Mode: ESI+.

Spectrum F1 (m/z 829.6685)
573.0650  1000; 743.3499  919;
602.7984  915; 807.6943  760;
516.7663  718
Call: The ion is C50H94KO6+. Another ion of the same compound would help confirm this. Much of the strong signal is not assigned to this ion. Eluted at 46.1 min. Collision energy 30.

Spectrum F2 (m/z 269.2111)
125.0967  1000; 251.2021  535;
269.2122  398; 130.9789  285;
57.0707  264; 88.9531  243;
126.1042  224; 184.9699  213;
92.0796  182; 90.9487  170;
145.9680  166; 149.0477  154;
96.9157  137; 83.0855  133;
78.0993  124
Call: Tentative composition C16H29O3+. Estimated probability 0.79. Eluted at 45.6 min. Collision energy 30.
Peak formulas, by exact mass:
- m/z 269.2122 C16H29O3+ (precursor)
- m/z 251.2021 C16H27O2+ (H2O lost)
- m/z 125.0967 C8H13O+
- m/z 83.0855 C6H11+
- m/z 57.0707 C4H9+

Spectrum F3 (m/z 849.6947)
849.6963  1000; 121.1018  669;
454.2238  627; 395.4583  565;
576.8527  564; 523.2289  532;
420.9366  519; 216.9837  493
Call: The ion is C53H94NaO6+. Another ion of the same compound would help confirm this. Eluted at 45.5 min. Collision energy 30.

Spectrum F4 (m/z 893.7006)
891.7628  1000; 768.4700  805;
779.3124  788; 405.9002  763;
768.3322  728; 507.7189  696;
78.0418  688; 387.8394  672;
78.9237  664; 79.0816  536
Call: Tentative composition C55H98KO6+. Another ion of the same compound would help confirm this. Much of the strong signal is not assigned to this ion. Eluted at 46.2 min. Collision energy 30.

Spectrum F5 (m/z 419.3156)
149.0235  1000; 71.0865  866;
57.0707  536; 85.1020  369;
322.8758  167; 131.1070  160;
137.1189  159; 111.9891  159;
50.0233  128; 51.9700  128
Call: Ion C26H43O4+, likely [M+H]+ of C26H42O4; structure open. Class: Benzene and substituted derivatives. Estimated probability 0.95. Eluted at 45.5 min. Collision energy 30.
Peak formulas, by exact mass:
- m/z 149.0235 C8H5O3+
- m/z 131.1070 C7H15O2+
- m/z 85.1020 C6H13+
- m/z 71.0865 C5H11+
- m/z 57.0707 C4H9+
Possible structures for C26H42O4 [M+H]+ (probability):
- 30% Diisononyl phthalate, CC(C)CCCCCCOC(=O)c1ccccc1C(=O)OCCCCCCC(C)C
- 5% Bis(3,5,5-trimethylhexyl) phthalate, CC(CCOC(=O)c1ccccc1C(=O)OCCC(C)CC(C)(C)C)CC(C)(C)C
- 3% bis(2,4-dimethylheptyl) benzene-1,2-dicarboxylate, CCCC(C)CC(C)COC(=O)c1ccccc1C(=O)OCC(C)CC(C)CCC
- 62% something else

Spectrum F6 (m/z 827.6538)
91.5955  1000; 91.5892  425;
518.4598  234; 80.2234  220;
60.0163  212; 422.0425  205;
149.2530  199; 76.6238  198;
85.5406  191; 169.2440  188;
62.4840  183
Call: Tentative composition C50H92KO6+. Another ion of the same compound would help confirm this. Much of the strong signal is not assigned to this ion. Eluted at 45.8 min. Collision energy 30.

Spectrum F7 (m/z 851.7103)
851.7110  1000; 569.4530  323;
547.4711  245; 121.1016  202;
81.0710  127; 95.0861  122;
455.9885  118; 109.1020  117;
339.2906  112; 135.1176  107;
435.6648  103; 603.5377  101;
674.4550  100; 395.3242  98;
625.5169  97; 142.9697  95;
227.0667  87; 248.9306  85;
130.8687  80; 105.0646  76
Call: Tentative composition C53H96NaO6+. Estimated probability 0.61. Eluted at 46.3 min. Collision energy 30.
Peak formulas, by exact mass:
- m/z 851.7110 C53H96NaO6+ (precursor)
- m/z 625.5169 C39H70NaO4+
- m/z 603.5377 C39H71O4+
- m/z 547.4711 C33H64NaO4+
- m/z 339.2906 C21H39O3+
- m/z 135.1176 C10H15+
- m/z 121.1016 C9H13+
- m/z 109.1020 C8H13+
- m/z 95.0861 C7H11+
- m/z 81.0710 C6H9+

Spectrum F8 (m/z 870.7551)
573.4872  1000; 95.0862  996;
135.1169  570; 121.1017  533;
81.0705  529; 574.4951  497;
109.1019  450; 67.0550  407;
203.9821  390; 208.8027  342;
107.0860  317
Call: The ion is C55H100NO6+. This scan alone may not settle the call. Estimated probability 0.91. Eluted at 45.5 min. Collision energy 30.
Peak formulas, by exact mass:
- m/z 135.1169 C10H15+
- m/z 121.1017 C9H13+
- m/z 109.1019 C8H13+
- m/z 107.0860 C8H11+
- m/z 95.0862 C7H11+
- m/z 81.0705 C6H9+
- m/z 67.0550 C5H7+

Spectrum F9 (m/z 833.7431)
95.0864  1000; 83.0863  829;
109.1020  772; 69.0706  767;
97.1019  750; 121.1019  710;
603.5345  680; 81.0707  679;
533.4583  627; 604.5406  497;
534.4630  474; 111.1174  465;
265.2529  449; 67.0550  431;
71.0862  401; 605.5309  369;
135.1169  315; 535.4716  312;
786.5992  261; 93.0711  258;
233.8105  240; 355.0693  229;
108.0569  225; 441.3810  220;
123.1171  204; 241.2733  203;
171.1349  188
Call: Tentative composition C52H98NO6+. Eluted at 46.0 min. Collision energy 30.

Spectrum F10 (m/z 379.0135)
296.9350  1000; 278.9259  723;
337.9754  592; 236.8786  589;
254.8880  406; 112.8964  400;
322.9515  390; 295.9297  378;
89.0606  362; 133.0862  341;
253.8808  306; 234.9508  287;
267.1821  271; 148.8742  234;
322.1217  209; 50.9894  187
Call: Reads as inorganic or metal-containing ion. Estimated probability 0.80. Eluted at 45.9 min. Collision energy 30.

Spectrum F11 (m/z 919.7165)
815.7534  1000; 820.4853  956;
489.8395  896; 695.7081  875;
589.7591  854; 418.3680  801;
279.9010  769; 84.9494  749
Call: Tentative composition C57H100KO6+. Another ion of the same compound would help confirm this. Eluted at 46.7 min. Collision energy 30.

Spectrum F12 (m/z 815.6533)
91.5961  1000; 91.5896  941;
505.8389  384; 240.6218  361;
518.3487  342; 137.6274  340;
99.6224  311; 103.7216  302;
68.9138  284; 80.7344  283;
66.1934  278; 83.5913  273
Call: Tentative composition C49H92KO6+. Another ion of the same compound would help confirm this. Much of the strong signal is not assigned to this ion. Eluted at 45.5 min. Collision energy 30.

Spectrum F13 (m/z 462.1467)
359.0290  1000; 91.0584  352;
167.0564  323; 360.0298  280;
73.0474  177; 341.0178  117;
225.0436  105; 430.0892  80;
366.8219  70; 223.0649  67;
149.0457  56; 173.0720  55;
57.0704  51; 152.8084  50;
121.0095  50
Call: Reads as siloxane background ion. Estimated probability 0.95. Eluted at 46.0 min. Collision energy 30.

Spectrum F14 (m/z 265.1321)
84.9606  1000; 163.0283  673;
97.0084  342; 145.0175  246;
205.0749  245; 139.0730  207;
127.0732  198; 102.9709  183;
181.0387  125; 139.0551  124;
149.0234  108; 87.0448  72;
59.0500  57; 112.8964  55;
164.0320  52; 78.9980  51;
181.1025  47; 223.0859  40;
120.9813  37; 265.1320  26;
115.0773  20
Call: No confident match or formula. The spectrum may be mixed. Eluted at 46.8 min. Collision energy 30.

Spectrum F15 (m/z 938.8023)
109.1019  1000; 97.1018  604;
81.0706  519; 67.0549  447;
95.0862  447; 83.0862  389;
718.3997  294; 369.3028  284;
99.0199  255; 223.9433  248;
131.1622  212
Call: Not annotated. Eluted at 46.2 min. Collision energy 30.

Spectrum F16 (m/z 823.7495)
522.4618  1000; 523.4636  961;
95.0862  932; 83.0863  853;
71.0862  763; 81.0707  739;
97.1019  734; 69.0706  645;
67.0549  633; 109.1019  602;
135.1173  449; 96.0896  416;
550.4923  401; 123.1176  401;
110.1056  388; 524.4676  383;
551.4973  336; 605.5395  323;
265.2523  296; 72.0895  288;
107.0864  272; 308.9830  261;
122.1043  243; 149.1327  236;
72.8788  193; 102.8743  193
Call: The ion is C50H99N2O6+. Another ion of the same compound would help confirm this. Estimated probability 0.98. Eluted at 46.0 min. Collision energy 30.
Peak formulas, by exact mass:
- m/z 605.5395 C38H71NO4+•
- m/z 149.1327 C11H17+
- m/z 135.1173 C10H15+
- m/z 123.1176 C9H15+
- m/z 109.1019 C8H13+
- m/z 107.0864 C8H11+
- m/z 97.1019 C7H13+
- m/z 95.0862 C7H11+
- m/z 83.0863 C6H11+
- m/z 81.0707 C6H9+
- m/z 71.0862 C5H11+
- m/z 69.0706 C5H9+
- m/z 67.0549 C5H7+

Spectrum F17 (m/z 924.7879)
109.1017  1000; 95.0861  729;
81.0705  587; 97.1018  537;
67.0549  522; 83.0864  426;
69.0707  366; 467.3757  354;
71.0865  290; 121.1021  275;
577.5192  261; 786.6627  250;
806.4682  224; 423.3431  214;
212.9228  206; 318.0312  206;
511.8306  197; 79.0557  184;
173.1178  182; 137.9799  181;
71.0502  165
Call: Unassigned. Eluted at 45.8 min. Collision energy 30.

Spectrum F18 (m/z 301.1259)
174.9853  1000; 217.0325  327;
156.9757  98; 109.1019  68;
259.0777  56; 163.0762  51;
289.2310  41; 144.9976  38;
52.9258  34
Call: Ranked ion formulas (unconfirmed): C12H22NaO7+, score 0.55; C18H21O2S+, score 0.42. The first would be C12H22O7 as [M+Na]+. Assuming C12H22NaO7+: assigned ions: 217.0325 C6H10NaO7+, 174.9853 C3H4NaO7+, 163.0762 C10H11O2+, 156.9757 C3H2NaO6+, 109.1019 C8H13+. Eluted at 45.4 min. Collision energy 30.

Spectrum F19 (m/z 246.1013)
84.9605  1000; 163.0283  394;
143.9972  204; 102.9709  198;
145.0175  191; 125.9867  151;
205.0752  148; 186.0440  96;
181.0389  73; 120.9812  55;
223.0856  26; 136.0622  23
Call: Reads as calcium adduct ion (CaC9H20NO4+). Estimated probability 0.85. Eluted at 45.8 min. Collision energy 30.

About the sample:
Organism listed for the study: Reticulitermes speratus
Instrument: Q Exactive
Sample metadata: tissue: Secondary queen midgut content; organism: Reticulitermes speratus; sex: female; isolate: SQMC_MT552
Accession: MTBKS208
